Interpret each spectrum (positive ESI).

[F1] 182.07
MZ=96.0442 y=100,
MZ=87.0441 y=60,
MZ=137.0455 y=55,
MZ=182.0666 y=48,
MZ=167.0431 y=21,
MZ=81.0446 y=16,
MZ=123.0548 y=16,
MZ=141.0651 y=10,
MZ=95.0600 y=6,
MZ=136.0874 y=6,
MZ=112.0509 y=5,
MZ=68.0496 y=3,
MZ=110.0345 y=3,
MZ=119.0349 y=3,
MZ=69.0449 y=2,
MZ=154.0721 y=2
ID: Fragments with one fitting formula: 123.0548 C6H7N2O+, 87.0441 C4H7O2+, 81.0446 C4H5N2+. Formula: undetermined. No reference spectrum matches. tR 579 s.

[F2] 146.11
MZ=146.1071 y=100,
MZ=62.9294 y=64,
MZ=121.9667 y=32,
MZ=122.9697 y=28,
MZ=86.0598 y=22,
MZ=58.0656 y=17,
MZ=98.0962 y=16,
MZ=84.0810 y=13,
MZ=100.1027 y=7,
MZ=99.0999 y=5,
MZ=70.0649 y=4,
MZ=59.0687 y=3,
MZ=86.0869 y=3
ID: Formula: undetermined. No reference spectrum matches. tR 579 s.

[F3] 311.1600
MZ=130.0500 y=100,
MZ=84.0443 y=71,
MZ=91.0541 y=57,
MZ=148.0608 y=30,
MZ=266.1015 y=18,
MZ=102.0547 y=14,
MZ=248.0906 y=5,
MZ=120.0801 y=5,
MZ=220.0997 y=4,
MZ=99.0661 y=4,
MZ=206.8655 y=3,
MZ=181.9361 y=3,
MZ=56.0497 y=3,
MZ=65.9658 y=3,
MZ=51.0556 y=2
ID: Fragments with one fitting formula: 148.0608 C5H10NO4+, 130.0500 C5H8NO3+, 102.0547 C4H8NO2+, 91.0541 C7H7+, 84.0443 C4H6NO+. Possible markers: 91.0541 (benzyl or tropylium), 84.0443 (glutamate or glutamine fragment). Formula: undetermined. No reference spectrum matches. tR 580 s.

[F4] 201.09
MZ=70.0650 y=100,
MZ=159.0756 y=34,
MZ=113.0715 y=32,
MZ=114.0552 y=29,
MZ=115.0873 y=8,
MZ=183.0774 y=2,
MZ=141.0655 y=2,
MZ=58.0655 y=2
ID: Fragments with one fitting formula: 70.0650 C4H8N+. Possible markers: 70.0650 (proline immonium). Formula: undetermined. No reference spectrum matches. tR 580 s.

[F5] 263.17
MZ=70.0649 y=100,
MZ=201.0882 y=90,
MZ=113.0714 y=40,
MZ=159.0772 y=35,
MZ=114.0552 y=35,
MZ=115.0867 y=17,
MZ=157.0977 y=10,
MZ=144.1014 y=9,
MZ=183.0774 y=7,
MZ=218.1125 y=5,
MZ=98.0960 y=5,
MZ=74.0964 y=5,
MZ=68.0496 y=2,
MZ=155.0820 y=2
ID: Fragments with one fitting formula: 157.0977 C7H13N2O2+, 144.1014 C7H14NO2+, 115.0867 C5H11N2O+, 114.0552 C5H8NO2+, 113.0714 C5H9N2O+, 98.0960 C6H12N+, 70.0649 C4H8N+. Possible markers: 70.0649 (proline immonium). Formula: undetermined. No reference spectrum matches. tR 581 s.

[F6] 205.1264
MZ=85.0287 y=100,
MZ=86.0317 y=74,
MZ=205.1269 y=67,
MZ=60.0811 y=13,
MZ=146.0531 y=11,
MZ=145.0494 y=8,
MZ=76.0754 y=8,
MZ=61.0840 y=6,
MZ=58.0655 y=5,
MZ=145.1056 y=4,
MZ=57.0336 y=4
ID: Composition C9H18NO4+; not identified further. Likely class: Carboxylic acids and derivatives. What was isolated is the M+1 isotope of that ion. (p = 0.98). tR 582 s.

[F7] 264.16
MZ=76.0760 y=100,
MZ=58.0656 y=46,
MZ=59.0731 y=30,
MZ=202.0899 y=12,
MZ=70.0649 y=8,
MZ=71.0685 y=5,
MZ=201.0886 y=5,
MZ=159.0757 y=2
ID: Fragments with one fitting formula: 76.0760 C3H10NO+, 70.0649 C4H8N+, 58.0656 C3H8N+. Formula: undetermined. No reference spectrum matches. tR 582 s.

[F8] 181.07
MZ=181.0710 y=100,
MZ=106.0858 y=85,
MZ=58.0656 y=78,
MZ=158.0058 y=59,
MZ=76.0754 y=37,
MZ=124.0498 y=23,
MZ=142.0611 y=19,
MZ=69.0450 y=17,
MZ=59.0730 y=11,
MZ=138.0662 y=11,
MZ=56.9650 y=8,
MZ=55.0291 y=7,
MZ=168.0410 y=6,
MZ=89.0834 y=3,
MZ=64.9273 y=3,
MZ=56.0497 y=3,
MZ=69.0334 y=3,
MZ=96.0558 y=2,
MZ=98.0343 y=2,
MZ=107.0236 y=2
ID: Fragments with one fitting formula: 142.0611 C5H8N3O2+, 76.0754 C3H10NO+, 69.0450 C3H5N2+, 58.0656 C3H8N+, 55.0291 C2H3N2+. Formula: undetermined. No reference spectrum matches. tR 582 s.

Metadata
Species: Homo sapiens
Acquired on: Q Exactive
This injection: method: pHILIC, Q Exactive, positive mode MS/MS; smoking: NonSmoker; clinical group: resistant hypertension patients; material: urine; extract: chloroform/methanol/water (1:3:1)
Study: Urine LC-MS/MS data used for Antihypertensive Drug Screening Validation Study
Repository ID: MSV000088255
